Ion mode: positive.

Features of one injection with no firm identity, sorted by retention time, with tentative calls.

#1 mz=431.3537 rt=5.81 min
96.0885 12
108.0631 11
109.1022 10 C8H13+
134.0976 8
139.0072 7
148.8996 8
148.9906 7
151.0751 100 C9H11O2+
152.0737 9
175.1165 9
204.1144 10
205.1015 9
221.1136 14
231.1360 7
231.9945 8
315.9274 7
393.9595 15
431.3601 17
-> Likely formula C28H46O3 ([M+H]+, ion C28H47O3+). Class: Prenol lipids. A better scan would help confirm this.
Ranked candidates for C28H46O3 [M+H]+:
  Cc1c(O)cc2c(c1C)OC(C)(C(=O)CCC(C)CCCC(C)CCCC(C)C)CC2 (in silico) 7%
  Cc1c(O)cc2c(c1C)OC(C)(CCCC(C)CCCC(C)CCCC(C)C)CC2=O 4%
  something else 89%

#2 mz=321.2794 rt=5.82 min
79.0516 6
81.0699 14 C6H9+
83.0853 8 C6H11+
87.0436 10 C4H7O2+
93.0703 6 C7H9+
95.0876 4
113.0585 15
117.0730 5
119.0924 3
121.1005 10 C9H13+
123.1173 5 C9H15+ (loss of C12H22O2)
133.1013 6 C10H13+ (loss of C11H24O2)
161.1335 8 C12H17+ (loss of C9H20O2)
163.1481 6 C12H19+ (loss of C9H18O2)
177.1680 4
219.2105 4 C16H27+ (loss of C5H10O2)
303.2693 10 C21H35O+ (loss of H2O)
321.2784 100 C21H37O2+ (precursor)
-> The ion is C21H37O2+.
Ranked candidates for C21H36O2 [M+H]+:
  pregnanediol, CC(O)C1CCC2C3CCC4CC(O)CCC4(C)C3CCC12C 17%
  something else 83%

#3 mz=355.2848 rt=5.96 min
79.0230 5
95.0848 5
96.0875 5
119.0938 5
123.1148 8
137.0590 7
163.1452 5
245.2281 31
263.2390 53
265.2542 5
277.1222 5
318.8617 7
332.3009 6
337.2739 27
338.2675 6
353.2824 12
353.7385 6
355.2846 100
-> The ion is C21H39O4+.

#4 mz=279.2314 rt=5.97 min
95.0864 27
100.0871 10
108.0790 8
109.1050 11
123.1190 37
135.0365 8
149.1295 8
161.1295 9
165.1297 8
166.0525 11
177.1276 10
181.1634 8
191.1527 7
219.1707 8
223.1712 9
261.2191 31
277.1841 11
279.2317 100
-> The ion is C18H31O2+.

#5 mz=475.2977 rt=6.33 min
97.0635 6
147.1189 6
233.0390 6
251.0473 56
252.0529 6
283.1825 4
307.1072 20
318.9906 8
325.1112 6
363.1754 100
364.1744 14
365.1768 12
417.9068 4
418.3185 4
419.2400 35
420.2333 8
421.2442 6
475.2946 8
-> The ion is C28H44O4P+. A better scan would help confirm this.

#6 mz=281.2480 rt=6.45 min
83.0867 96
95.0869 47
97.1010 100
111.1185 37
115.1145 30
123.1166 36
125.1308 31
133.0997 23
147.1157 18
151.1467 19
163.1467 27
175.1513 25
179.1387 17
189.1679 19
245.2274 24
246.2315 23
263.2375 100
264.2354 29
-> The ion is C18H33O2+. A better scan would help confirm this.

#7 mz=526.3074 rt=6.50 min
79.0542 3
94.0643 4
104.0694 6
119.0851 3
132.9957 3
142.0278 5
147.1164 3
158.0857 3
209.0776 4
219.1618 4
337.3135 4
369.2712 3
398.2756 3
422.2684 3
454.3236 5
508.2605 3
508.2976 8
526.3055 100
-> Neutral losses: H2O to 508.2976. Small ions: 147.1164 C11H15+, 119.0851 C9H11+, 79.0542 C6H7+.

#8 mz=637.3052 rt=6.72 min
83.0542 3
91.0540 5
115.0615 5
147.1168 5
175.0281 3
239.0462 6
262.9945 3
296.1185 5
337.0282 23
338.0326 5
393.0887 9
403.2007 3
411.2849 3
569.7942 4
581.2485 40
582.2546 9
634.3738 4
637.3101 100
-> Small ions: 147.1168 C11H15+, 91.0540 C7H7+. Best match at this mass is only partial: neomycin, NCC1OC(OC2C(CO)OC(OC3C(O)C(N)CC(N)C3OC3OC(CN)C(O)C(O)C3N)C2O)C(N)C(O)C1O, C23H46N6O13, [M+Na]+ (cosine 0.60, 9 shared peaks).

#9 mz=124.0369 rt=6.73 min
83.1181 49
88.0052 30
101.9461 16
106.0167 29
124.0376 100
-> Tentative composition C4H7NNaO2+. A better scan would help confirm this.

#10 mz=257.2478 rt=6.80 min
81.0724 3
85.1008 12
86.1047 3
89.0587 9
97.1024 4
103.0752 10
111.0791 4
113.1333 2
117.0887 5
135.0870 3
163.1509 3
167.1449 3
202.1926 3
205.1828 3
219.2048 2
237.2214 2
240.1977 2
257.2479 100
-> The ion is C16H33O2+.

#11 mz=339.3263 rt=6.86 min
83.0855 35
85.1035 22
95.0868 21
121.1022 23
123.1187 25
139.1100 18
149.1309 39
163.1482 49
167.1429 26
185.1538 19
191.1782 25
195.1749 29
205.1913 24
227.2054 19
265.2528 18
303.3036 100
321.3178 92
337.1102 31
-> The ion is C22H43O2+.

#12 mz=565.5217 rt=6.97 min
81.0703 16 C6H9+
83.0864 35 C6H11+
95.0865 17 C7H11+
97.0658 16 C6H9O+
97.1008 19 C7H13+
107.0863 26 C8H11+
111.1147 30
135.1186 33
163.1493 22 C12H19+
171.1379 18 C10H19O2+
181.1545 16
213.1923 16
223.2071 16 C15H27O+
247.2409 47 C18H31+
265.2541 100 C18H33O+
283.2557 16
529.5070 18
547.5110 23 C36H67O3+ (loss of H2O)
-> Tentative composition C36H69O4+. Class: Fatty Acyls.

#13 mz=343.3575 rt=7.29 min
83.0854 26 C6H11+
85.0644 7 C5H9O+
85.0987 22
86.1085 8
97.0640 8
97.1013 100 C7H13+
98.1118 15
111.1147 37
121.0610 11
125.1308 18
127.1369 8
155.1862 10
181.0835 8
195.0943 9
209.2326 11
211.1033 9
283.9959 8
325.3430 11
-> Tentative composition C22H47O2+.
Ranked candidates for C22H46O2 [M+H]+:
  1,22-Docosanediol, OCCCCCCCCCCCCCCCCCCCCCCO 9%
  docosane-1,13-diol, CCCCCCCCCC(O)CCCCCCCCCCCCO 6%
  1,2-docosanediol, CCCCCCCCCCCCCCCCCCCCC(O)CO 5%
  docosane-1,6-diol, CCCCCCCCCCCCCCCCC(O)CCCCCO 5%
  docosane-1,18-diol, CCCCC(O)CCCCCCCCCCCCCCCCCO 4%
  something else 71%

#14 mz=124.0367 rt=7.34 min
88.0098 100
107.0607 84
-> Tentative composition C4H7NNaO2+. A better scan would help confirm this.

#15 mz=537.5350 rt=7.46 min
84.0785 2
252.0844 2
253.2711 2
281.2966 43 C18H37N2+
282.2793 89 C18H36NO+
283.2816 25
285.2965 2
299.3058 83 C18H39N2O+
300.3103 8
301.3068 3
310.3050 4
319.2319 2
355.0792 2
535.2695 2
535.3265 2
537.5377 100 C34H69N2O2+ (precursor)
-> Tentatively N-[2-(hexadecanoylamino)ethyl]hexadecanamide, CCCCCCCCCCCCCCCC(=O)NCCNC(=O)CCCCCCCCCCCCCCC or a related isomer (C34H68N2O2, [M+H]+). Class: Fatty Acyls. A better scan would help confirm this.
Ranked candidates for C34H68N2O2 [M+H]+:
  N-[2-(hexadecanoylamino)ethyl]hexadecanamide, CCCCCCCCCCCCCCCC(=O)NCCNC(=O)CCCCCCCCCCCCCCC 63%
  something else 37%
